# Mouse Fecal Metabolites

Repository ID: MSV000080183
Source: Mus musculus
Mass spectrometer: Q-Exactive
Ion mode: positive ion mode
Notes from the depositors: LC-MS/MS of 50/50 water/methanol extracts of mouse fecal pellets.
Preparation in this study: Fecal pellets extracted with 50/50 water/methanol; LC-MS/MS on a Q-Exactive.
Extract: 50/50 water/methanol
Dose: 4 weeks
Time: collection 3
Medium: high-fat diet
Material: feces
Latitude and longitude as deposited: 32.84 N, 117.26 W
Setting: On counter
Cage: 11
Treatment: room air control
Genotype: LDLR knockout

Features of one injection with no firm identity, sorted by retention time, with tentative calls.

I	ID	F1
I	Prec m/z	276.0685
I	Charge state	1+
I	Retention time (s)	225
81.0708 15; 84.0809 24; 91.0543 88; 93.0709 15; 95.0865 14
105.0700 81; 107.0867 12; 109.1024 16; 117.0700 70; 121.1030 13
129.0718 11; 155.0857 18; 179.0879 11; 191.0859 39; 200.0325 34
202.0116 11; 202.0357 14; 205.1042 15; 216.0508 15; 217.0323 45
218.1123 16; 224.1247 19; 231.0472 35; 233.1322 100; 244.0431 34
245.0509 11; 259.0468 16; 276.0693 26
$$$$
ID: Ion formula probably C14H14NO3S+. A better scan would help confirm this. Confidence 0.89.
Assigned peaks: 276.0693: C14H14NO3S+ (precursor); 244.0431: C13H10NO2S+ loss of CH4O; 231.0472: C13H11O2S+ loss of CH3NO; 217.0323: C12H9O2S+ loss of C2H5NO; 155.0857: C12H11+; 117.0700: C9H9+; 107.0867: C8H11+; 105.0700: C8H9+; 93.0709: C7H9+; 91.0543: C7H7+; 81.0708: C6H9+

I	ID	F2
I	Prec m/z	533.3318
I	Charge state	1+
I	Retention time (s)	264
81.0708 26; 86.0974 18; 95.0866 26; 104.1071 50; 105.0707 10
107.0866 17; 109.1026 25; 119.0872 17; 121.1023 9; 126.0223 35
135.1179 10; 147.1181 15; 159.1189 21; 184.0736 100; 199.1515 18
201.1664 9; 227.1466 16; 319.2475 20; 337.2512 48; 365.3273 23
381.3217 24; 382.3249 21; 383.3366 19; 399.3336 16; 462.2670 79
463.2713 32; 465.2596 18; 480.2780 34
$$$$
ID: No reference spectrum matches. No formula scored well. By mass alone: 147.1181 C11H15+, 135.1179 C10H15+, 121.1023 C9H13+, 109.1026 C8H13+, 107.0866 C8H11+, 105.0707 C8H9+, 104.1071 C5H14NO+, 95.0866 C7H11+, 86.0974 C5H12N+, 81.0708 C6H9+.

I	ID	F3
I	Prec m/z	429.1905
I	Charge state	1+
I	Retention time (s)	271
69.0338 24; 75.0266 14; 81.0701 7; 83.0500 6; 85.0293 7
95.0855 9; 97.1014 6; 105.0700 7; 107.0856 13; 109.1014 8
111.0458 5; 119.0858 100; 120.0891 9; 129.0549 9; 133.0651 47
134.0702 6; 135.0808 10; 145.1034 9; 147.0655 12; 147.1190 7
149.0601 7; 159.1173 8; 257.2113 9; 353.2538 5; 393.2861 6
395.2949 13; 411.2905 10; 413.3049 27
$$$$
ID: Ion formula probably C24H29O7+. Confidence 0.53.
Assigned peaks: 159.1173: C12H15+; 149.0601: C9H9O2+; 147.0655: C6H11O4+; 135.0808: C9H11O+; 133.0651: C9H9O+; 129.0549: C6H9O3+; 119.0858: C9H11+; 109.1014: C8H13+; 107.0856: C8H11+; 105.0700: C8H9+; 97.1014: C7H13+; 95.0855: C7H11+; 85.0293: C4H5O2+; 83.0500: C5H7O+; 81.0701: C6H9+; 69.0338: C4H5O+

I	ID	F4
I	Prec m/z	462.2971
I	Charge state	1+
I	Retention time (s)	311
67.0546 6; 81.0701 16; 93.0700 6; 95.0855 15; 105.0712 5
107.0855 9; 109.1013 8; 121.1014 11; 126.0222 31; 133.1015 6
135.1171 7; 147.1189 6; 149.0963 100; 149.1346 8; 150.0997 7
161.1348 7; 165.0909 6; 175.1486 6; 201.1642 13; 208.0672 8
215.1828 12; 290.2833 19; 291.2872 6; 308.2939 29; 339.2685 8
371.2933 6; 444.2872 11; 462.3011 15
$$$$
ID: Ion formula probably C23H45NO6P+. This ion alone may not settle the call. Confidence 0.79.
Assigned peaks: 462.3011: C23H45NO6P+ (precursor); 444.2872: C23H43NO5P+ loss of H2O; 308.2939: C20H38NO+; 290.2833: C20H36N+; 201.1642: C15H21+; 175.1486: C13H19+; 165.0909: C10H13O2+; 149.0963: C10H13O+; 135.1171: C10H15+; 133.1015: C10H13+; 121.1014: C9H13+; 109.1013: C8H13+; 107.0855: C8H11+; 105.0712: C8H9+; 95.0855: C7H11+; 93.0700: C7H9+; 81.0701: C6H9+; 67.0546: C5H7+
